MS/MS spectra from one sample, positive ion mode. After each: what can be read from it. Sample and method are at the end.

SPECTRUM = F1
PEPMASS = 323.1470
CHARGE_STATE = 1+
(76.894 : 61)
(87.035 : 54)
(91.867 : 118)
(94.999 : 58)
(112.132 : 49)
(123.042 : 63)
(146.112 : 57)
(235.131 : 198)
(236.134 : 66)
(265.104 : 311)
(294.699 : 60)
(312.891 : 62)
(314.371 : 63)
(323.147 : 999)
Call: Best ion formula, uncertain: C15H24NaO6+. Elutes at 622 s.

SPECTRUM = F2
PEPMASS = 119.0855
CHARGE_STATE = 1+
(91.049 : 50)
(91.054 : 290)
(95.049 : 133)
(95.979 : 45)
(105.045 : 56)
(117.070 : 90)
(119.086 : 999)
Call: Best ion formula, uncertain: C9H11+. Elutes at 684 s.

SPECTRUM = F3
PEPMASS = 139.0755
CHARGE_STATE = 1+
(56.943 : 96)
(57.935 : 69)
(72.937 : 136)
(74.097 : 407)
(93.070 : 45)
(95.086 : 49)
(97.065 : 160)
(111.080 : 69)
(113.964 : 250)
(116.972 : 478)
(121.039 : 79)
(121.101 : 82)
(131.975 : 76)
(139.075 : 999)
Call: C8H11O2+; most likely C8H10O2 as [M+H]+. No structure assigned. Elutes at 538 s.

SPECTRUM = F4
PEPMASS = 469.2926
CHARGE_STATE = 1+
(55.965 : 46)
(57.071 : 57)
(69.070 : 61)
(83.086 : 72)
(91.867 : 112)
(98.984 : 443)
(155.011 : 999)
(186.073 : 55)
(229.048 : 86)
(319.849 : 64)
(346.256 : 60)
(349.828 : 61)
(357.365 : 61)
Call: A weak lead: LPG O-16:1, C22H45O8P, [M+H]+. This scan alone may not settle the call. Estimated probability 0.65. Elutes at 393 s.
Peaks:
- 229.048: C6H14O7P+
- 155.011: C3H8O5P+
- 98.984: H4O4P+
- 83.086: C6H11+
- 69.070: C5H9+
- 57.071: C4H9+

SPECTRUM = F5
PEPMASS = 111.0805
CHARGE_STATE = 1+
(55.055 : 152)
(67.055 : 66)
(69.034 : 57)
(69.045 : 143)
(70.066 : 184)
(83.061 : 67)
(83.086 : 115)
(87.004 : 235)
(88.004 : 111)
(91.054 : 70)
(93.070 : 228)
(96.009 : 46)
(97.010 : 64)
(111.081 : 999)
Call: Losses from the precursor: H2O to 93.070, CO to 83.086, C3H6 to 69.034. Fragments with one fitting formula: 93.070 C7H9+, 83.086 C6H11+, 83.061 C4H7N2+, 70.066 C4H8N+, 69.045 C3H5N2+, 69.034 C4H5O+, 67.055 C5H7+, 55.055 C4H7+. No formula scored well. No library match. Elutes at 529 s.

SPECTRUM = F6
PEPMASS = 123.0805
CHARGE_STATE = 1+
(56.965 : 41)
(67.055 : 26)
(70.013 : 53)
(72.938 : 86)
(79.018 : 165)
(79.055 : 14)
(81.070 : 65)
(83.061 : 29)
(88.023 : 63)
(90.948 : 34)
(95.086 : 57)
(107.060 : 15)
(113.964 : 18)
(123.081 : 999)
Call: C8H11O+; most likely C8H10O as [M+H]+. No structure assigned. Elutes at 498 s.

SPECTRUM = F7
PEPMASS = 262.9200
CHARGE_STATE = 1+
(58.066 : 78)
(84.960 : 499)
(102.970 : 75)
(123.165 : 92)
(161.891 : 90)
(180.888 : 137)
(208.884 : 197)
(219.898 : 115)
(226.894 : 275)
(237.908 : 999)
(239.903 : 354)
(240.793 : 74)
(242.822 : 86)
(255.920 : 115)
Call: Likely inorganic or metal-containing ion. Estimated probability 0.80. Elutes at 720 s.

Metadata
Sample origin: Pseudomonas psychrophila
MS platform: Q Exactive
Preparation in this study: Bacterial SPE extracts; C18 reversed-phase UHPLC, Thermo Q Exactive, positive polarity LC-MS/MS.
Sample metadata: method: C18 RP, positive, Q Exactive
Project: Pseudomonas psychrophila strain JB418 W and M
Tags: bacteria, cheese culture
Accession: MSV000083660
